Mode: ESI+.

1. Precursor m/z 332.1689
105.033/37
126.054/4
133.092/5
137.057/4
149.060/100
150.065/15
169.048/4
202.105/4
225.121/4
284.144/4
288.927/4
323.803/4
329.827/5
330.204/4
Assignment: Ion formula probably C15H26NO7+. The call may need more than this one scan. Estimated probability 0.55. Retention time: 0.9 min.

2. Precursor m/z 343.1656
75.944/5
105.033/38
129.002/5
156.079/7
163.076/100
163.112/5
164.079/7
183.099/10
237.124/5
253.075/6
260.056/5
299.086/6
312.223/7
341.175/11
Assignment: Peaks explained: 183.099 C10H15O3+, 163.076 C10H11O2+, 156.079 C11H10N+, 105.033 C7H5O+. Likely formula C19H22N2O4 ([M+H]+, ion C19H23N2O4+). Estimated probability 0.75. Retention time: 1.6 min.

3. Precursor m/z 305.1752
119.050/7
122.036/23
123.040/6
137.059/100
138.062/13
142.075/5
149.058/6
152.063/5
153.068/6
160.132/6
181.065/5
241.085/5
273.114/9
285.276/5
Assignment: Likely formula C18H24O4 ([M+H]+, ion C18H25O4+). Estimated probability 0.83. Retention time: 2.1 min.

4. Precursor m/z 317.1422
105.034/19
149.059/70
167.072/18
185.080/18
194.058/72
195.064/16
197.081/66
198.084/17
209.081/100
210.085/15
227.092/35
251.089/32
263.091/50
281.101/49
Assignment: Reads as calcium adduct ion (CaC15H26O3Na+). Estimated probability 0.64. Retention time: 2.3 min.

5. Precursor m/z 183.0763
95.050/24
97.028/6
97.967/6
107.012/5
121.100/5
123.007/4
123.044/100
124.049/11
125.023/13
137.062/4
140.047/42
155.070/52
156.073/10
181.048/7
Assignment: Ion formula probably C8H11N2O3+. Estimated probability 0.51. Retention time: 2.6 min.

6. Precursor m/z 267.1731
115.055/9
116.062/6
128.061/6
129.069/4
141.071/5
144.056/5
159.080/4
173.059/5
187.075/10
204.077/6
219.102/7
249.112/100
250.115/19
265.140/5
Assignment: Reads as calcium adduct ion (CaC13H27N2O+). Estimated probability 0.50. Retention time: 2.7 min.

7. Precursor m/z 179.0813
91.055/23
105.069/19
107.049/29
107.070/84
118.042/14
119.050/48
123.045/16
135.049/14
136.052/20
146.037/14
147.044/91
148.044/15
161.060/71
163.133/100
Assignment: Ion formula probably C9H11N2O2+. Retention time: 3.0 min.

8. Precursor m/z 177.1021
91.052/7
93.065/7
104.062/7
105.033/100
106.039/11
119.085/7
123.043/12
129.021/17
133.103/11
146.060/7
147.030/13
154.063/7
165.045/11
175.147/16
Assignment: Ion formula probably C10H13N2O+. This ion alone may not settle the call. Estimated probability 0.71. Retention time: 3.9 min.

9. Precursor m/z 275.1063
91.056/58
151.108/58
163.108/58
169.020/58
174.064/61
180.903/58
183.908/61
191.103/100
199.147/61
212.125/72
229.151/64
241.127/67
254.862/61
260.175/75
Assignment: Ion formula probably C19H15O2+. This ion alone may not settle the call. Retention time: 4.1 min.

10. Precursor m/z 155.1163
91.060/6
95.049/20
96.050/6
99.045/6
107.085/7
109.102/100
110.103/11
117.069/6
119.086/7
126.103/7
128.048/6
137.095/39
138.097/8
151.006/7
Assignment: Ion formula probably C8H15N2O+. This scan alone may not settle the call. Retention time: 4.3 min.

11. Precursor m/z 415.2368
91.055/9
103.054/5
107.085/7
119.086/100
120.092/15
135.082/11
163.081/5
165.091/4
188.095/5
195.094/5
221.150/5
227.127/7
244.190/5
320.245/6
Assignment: Ion formula probably C27H31N2O2+. This scan alone may not settle the call. Estimated probability 0.73. Retention time: 5.1 min.

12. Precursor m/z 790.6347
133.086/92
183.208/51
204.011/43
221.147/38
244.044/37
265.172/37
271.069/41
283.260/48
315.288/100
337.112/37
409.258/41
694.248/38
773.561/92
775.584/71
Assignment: Ion formula probably C44H89NO8P+. This scan alone may not settle the call. Retention time: 6.6 min.

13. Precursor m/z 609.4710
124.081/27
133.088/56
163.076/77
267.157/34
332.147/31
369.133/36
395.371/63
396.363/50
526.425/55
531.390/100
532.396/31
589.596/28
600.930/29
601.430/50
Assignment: Ion formula probably C34H66NaO7+. This ion alone may not settle the call. Retention time: 7.0 min.

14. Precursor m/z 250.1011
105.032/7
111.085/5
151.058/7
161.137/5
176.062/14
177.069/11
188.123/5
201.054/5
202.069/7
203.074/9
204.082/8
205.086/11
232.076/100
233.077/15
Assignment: Reads as metal adduct ion. Estimated probability 0.75. Retention time: 7.3 min.

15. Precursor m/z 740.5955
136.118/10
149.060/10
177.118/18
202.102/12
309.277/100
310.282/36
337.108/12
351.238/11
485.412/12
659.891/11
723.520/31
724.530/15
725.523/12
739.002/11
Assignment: Ion formula probably C43H83NO6P+. This ion alone may not settle the call. Estimated probability 0.59. Retention time: 7.7 min.

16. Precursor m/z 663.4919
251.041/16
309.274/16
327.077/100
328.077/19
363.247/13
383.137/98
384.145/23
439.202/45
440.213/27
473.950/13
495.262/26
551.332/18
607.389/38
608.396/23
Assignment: Ion formula probably C36H68N2NaO7+. The call may need more than this one scan. Some main peaks are unassigned, so the spectrum may be mixed. Retention time: 8.9 min.

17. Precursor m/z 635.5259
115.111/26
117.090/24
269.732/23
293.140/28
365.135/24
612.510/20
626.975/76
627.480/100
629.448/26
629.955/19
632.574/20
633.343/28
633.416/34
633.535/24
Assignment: Ion formula probably C39H71O6+. This scan alone may not settle the call. Retention time: 9.1 min.

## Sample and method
Organism: Homo sapiens
Acquired on: maXis
This injection: material: skin swab
Data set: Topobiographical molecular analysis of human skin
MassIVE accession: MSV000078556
